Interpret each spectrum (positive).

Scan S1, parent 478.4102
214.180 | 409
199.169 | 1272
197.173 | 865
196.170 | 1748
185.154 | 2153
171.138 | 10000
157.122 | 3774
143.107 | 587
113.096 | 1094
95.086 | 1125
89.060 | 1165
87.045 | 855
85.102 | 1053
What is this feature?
Ranked ion formulas (unconfirmed): C26H56NO6+ 0.87. If right, neutral C26H52O6, [M+NH4]+. Under C26H56NO6+: assigned ions: 214.180 C12H24NO2+, 199.169 C12H23O2+, 196.170 C12H22NO+, 185.154 C11H21O2+, 171.138 C10H19O2+, 157.122 C9H17O2+, 143.107 C8H15O2+, 113.096 C7H13O+, 95.086 C7H11+, 87.045 C4H7O2+, 85.102 C6H13+. Elutes at 11.7 min.

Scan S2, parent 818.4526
317.159 | 1774 "C15H25O7+"
299.149 | 6748 "C15H23O6+"
231.174 | 6475 "C16H23O+"
213.164 | 4856 "C16H21+"
189.164 | 2408 "C14H21+"
173.117 | 10000 "C9H17O3+"
171.117 | 1759 "C13H15+"
155.107 | 6855 "C9H15O2+"
147.117 | 2267 "C11H15+"
133.101 | 2024 "C10H13+"
129.055 | 2401 "C6H9O3+"
111.044 | 1642 "C6H7O2+"
109.102 | 3562 "C8H13+"
83.050 | 2467 "C5H7O+"
Best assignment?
Ion C40H68NO16+, likely [M+NH4]+ of C40H64O16; structure open. (p = 0.88). Elutes at 9.8 min.

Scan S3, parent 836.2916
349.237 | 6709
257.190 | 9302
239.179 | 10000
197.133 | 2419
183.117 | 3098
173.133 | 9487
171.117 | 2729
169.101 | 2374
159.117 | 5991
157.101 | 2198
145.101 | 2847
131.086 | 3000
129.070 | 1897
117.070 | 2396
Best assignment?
Small ions: 173.133 C13H17+, 171.117 C13H15+, 169.101 C13H13+, 159.117 C12H15+, 157.101 C12H13+, 145.101 C11H13+, 131.086 C10H11+, 129.070 C10H9+, 117.070 C9H9+. Elutes at 8.4 min.

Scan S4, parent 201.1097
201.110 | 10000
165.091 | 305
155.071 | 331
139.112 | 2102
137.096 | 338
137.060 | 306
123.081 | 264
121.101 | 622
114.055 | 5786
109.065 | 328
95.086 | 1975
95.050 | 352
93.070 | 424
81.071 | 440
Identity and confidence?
Tentative composition C8H18NaO4+. Another ion of the same compound would help confirm this. Elutes at 2.8 min.

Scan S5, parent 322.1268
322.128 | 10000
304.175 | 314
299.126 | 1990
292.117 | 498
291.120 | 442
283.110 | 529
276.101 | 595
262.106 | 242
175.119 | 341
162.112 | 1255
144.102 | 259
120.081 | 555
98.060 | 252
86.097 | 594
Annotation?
Mass differences fit CH2O to 292.117, C2H4O2 to 262.106. Small ions: 162.112 C7H16NO3+, 144.102 C7H14NO2+, 120.081 C8H10N+, 98.060 C5H8NO+, 86.097 C5H12N+. Commonly read as 120.081 (phenylalanine immonium), 86.097 (leucine or isoleucine immonium), though other structures fit. Elutes at 0.7 min.

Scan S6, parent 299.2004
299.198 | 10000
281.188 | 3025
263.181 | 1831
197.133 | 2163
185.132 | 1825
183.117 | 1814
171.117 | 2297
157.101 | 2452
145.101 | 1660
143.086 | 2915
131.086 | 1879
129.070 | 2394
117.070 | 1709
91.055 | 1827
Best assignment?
Mass differences fit 2 H2O to 263.181. Small ions: 171.117 C13H15+, 157.101 C12H13+, 145.101 C11H13+, 143.086 C11H11+, 131.086 C10H11+, 129.070 C10H9+, 117.070 C9H9+, 91.055 C7H7+. Commonly read as 91.055 (benzyl or tropylium), though other structures fit. Elutes at 7.6 min.

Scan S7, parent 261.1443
244.118 | 948 "C11H18NO5+ loss of NH3"
199.086 | 1588
198.113 | 1016 "C10H16NO3+ loss of CH5NO2"
198.085 | 491
197.081 | 6094 "C10H13O4+ loss of CH8N2O"
132.102 | 3530 "C6H14NO2+ loss of C5H7NO3"
130.050 | 776 "C5H8NO3+ loss of C6H13NO2"
99.045 | 4417 "C5H7O2+ loss of C6H14N2O3"
86.097 | 4905 "C5H12N+ loss of C6H9NO5"
84.045 | 1846 "C4H6NO+ loss of C7H15NO4"
82.037 | 917
81.034 | 10000 "C5H5O+ loss of C6H16N2O4"
What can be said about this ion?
Likely gamma-Glutamylleucine, CC(C)CC(NC(=O)CCC(N)C(=O)O)C(=O)O or a close isomer (C11H20N2O5, [M+H]+). Likely class: Carboxylic acids and derivatives. (p = 0.77). Elutes at 2.8 min.
Candidates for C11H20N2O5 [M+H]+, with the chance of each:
29% gamma-Glutamylleucine, CC(C)CC(NC(=O)CCC(N)C(=O)O)C(=O)O
6% CC(C)CC(NC(CCC(N)=O)C(=O)O)C(=O)O
5% gamma-Glu-Ile, CCC(C)C(NC(=O)CCC(N)C(=O)O)C(=O)O
60% other

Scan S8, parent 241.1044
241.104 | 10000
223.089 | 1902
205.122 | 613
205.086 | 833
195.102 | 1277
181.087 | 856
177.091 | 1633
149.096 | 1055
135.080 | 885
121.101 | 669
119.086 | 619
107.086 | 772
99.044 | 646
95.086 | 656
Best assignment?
Small ions: 99.044 C5H7O2+, 95.086 C7H11+. Elutes at 4.2 min.

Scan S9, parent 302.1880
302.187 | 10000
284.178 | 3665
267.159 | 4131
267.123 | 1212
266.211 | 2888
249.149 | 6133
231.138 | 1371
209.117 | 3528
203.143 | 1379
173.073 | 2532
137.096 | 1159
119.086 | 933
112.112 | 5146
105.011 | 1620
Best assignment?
Mass differences fit H2O to 284.178, HCl to 266.211. Small ions: 137.096 C9H13O+, 119.086 C9H11+, 112.112 C7H14N+. Elutes at 5.4 min.

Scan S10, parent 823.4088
823.409 | 10000 "precursor"
762.204 | 166
661.358 | 464 "C34H54NaO11+ loss of C6H10O5"
507.256 | 3745 "C25H40NaO9+"
501.571 | 207
251.104 | 242
184.074 | 212
165.091 | 181 "C10H13O2+"
157.101 | 160 "C12H13+"
132.074 | 196
131.070 | 1272 "C6H11O3+"
117.092 | 308 "C6H13O2+"
103.076 | 242 "C5H11O2+"
What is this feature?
Tentative composition C40H64NaO16+. (p = 0.74). Elutes at 9.6 min.

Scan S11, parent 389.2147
389.213 | 10000 "precursor"
371.279 | 227
371.185 | 127
346.192 | 193
343.155 | 130
331.209 | 1277 "C15H32NaO6+ loss of C2H2O2"
317.198 | 776
273.168 | 125 "C12H26NaO5+ loss of C5H8O3"
229.140 | 186
149.060 | 135 "C9H9O2+"
112.112 | 172
107.086 | 169 "C8H11+"
95.086 | 149 "C7H11+"
81.070 | 135 "C6H9+"
Identity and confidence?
Tentative composition C17H34NaO8+. Another ion of the same compound would help confirm this. (p = 0.71). Elutes at 5.9 min.

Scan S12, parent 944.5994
718.708 | 551
507.318 | 631 "C25H47O10+"
506.311 | 4241 "C28H44NO7+"
497.541 | 523
329.830 | 529
313.711 | 508
313.678 | 571
177.112 | 1096 "C8H17O4+"
133.086 | 6538 "C6H13O3+"
110.097 | 1649
99.081 | 988 "C6H11O+"
89.060 | 10000 "C4H9O2+"
87.044 | 2681 "C4H7O2+"
81.071 | 551 "C6H9+"
Annotation?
Tentative composition C42H90NO21+. (p = 0.61). Elutes at 6.2 min.

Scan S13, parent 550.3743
550.375 | 10000 "precursor"
171.117 | 1526 "C13H15+"
169.101 | 1445 "C13H13+"
157.101 | 1473 "C12H13+"
143.086 | 1699 "C11H11+"
131.086 | 1965 "C10H11+"
129.070 | 1436 "C10H9+"
119.086 | 1552 "C9H11+"
117.070 | 1700 "C9H9+"
105.070 | 1567 "C8H9+"
93.070 | 1769 "C7H9+"
91.055 | 1985 "C7H7+"
81.071 | 1439 "C6H9+"
79.055 | 1461 "C6H7+"
Best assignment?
Ion C31H52NO7+, likely [M+NH4]+ of C31H48O7; structure open. (p = 0.85). Elutes at 10.2 min.

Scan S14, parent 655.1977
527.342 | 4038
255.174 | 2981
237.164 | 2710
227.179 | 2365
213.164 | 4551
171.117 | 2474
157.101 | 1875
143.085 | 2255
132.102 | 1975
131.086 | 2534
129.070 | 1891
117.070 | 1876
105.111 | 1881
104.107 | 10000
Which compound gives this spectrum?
Small ions: 171.117 C13H15+, 157.101 C12H13+, 143.085 C11H11+, 132.102 C6H14NO2+, 131.086 C10H11+, 129.070 C10H9+, 117.070 C9H9+, 104.107 C5H14NO+. Commonly read as 104.107 (choline), though other structures fit. Elutes at 8.8 min.

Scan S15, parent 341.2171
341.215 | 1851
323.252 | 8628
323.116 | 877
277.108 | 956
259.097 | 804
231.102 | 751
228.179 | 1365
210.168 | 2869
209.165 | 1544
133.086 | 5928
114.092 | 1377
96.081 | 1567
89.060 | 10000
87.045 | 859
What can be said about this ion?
Ion C15H33O8+, likely [M+H]+ of C15H32O8; structure open. Elutes at 3.9 min.

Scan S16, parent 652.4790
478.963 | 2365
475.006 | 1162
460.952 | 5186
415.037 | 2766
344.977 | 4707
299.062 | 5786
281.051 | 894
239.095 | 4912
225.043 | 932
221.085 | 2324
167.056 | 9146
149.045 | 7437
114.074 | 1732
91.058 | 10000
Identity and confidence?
Tentative composition C37H66NO8+. Elutes at 11.7 min.

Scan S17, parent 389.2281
389.228 | 10000 "precursor"
301.176 | 367 "C14H25N2O5+ loss of C4H8O2"
245.113 | 2678 "C10H17N2O5+ loss of C8H16O2"
230.089 | 556 "C9H14N2O5+•"
212.079 | 208
209.093 | 205 "C10H13N2O3+ loss of C8H20O4"
199.108 | 245 "C9H15N2O3+ loss of C9H18O4"
186.100 | 974
184.084 | 792 "C8H12N2O3+•"
165.102 | 234 "C9H13N2O+"
113.060 | 191 "C6H9O2+"
99.045 | 330 "C5H7O2+"
89.060 | 530 "C4H9O2+"
81.034 | 193 "C5H5O+"
Annotation?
Tentative composition C18H33N2O7+. (p = 0.59). Elutes at 4.5 min.
Candidates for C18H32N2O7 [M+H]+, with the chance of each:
38% COC(C(=O)NC1CCC(O)CN=C1O)C(O)C(O)C(O)C=CC(C)(C)C
4% CCC(C)C=CC(O)C(O)C(O)C(OC)C(=O)NC1CCC(O)CNC1=O
58% other

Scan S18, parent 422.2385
404.232 | 1146
386.217 | 1019 "C19H32NO7+ loss of 2 H2O"
246.134 | 1495 "C11H20NO5+ loss of C8H16O4"
157.086 | 1121 "C8H13O3+"
139.075 | 1826 "C8H11O2+"
121.065 | 1433 "C8H9O+"
120.081 | 1175 "C8H10N+"
113.060 | 1683 "C6H9O2+"
101.060 | 1104 "C5H9O2+"
95.050 | 1937 "C6H7O+"
93.071 | 1333 "C7H9+"
90.056 | 10000 "C3H8NO2+"
87.045 | 2087 "C4H7O2+"
84.045 | 1091 "C4H6NO+"
Best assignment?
Tentative composition C19H36NO9+. (p = 0.79). Elutes at 2.8 min.

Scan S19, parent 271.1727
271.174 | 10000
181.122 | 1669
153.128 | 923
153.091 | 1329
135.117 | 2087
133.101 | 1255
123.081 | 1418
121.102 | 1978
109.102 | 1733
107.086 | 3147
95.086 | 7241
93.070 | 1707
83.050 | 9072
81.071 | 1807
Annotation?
Ranked ion formulas (unconfirmed): C15H27O2S+ 0.84. Under C15H27O2S+: fragments: 181.122 C11H17O2+, 153.128 C10H17O+, 153.091 C9H13O2+, 135.117 C10H15+, 133.101 C10H13+, 123.081 C8H11O+, 121.102 C9H13+, 109.102 C8H13+, 107.086 C8H11+, 95.086 C7H11+, 93.070 C7H9+, 83.050 C5H7O+, 81.071 C6H9+. Elutes at 5.0 min.

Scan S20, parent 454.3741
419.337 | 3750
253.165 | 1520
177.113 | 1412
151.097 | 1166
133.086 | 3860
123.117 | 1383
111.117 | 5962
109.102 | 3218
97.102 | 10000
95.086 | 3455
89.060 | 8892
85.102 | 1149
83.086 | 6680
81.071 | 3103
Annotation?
Mass differences fit H2O + NH3 to 419.337. Small ions: 151.097 C6H15O4+, 133.086 C6H13O3+, 123.117 C9H15+, 111.117 C8H15+, 109.102 C8H13+, 97.102 C7H13+, 95.086 C7H11+, 89.060 C4H9O2+, 83.086 C6H11+, 81.071 C6H9+. Commonly read as 133.086 (polyethylene glycol unit), 89.060 (polyethylene glycol unit), though other structures fit. Elutes at 9.6 min.

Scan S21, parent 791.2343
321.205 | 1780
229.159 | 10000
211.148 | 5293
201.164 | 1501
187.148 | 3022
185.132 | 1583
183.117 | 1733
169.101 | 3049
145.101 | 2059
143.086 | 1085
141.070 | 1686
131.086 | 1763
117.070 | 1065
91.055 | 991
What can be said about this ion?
Small ions: 169.101 C13H13+, 145.101 C11H13+, 143.086 C11H11+, 141.070 C11H9+, 131.086 C10H11+, 117.070 C9H9+, 91.055 C7H7+. Elutes at 7.6 min.

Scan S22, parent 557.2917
432.278 | 1379 "C22H42NO5S+ loss of C2H7NO3S"
414.268 | 1653 "C22H40NO4S+ loss of C2H9NO4S"
404.283 | 6313 "C21H42NO4S+ loss of C3H7NO4S"
386.273 | 676 "C21H40NO3S+ loss of C3H9NO5S"
279.270 | 784 "C19H35O+"
149.133 | 522 "C11H17+"
128.018 | 646
126.022 | 10000 "C2H8NO3S+"
109.102 | 776 "C8H13+"
107.086 | 541 "C8H11+"
97.102 | 840 "C7H13+"
95.086 | 1049 "C7H11+"
83.086 | 561 "C6H11+"
81.071 | 1147 "C6H9+"
Identity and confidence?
Ion C24H49N2O8S2+, likely [M+H]+ of C24H48N2O8S2; structure open. (p = 0.78). Elutes at 7.0 min.
Candidates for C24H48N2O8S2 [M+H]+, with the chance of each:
10% O=C(CCCCCCCCCCCCCCCCCCC(=O)NCCS(=O)(=O)O)NCCS(=O)(=O)O (in silico)
90% other

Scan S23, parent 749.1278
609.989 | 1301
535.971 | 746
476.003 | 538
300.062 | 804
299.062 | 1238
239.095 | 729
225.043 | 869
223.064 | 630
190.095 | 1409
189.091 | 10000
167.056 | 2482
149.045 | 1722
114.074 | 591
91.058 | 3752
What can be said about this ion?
Small ions: 149.045 C5H9O5+. Elutes at 11.9 min.

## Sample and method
Source given for the study: environmental samples
Acquired on: Q Exactive
Preparation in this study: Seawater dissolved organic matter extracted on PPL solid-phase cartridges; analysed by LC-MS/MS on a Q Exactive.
This injection: setting: coastal survey (SMART); extract: PPL solid phase extraction; material: seawater dissolved organic matter (PPL extract)
Project: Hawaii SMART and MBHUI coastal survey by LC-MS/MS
Keywords: DOM, Hawaii, Non-targeted LC-MS/MS
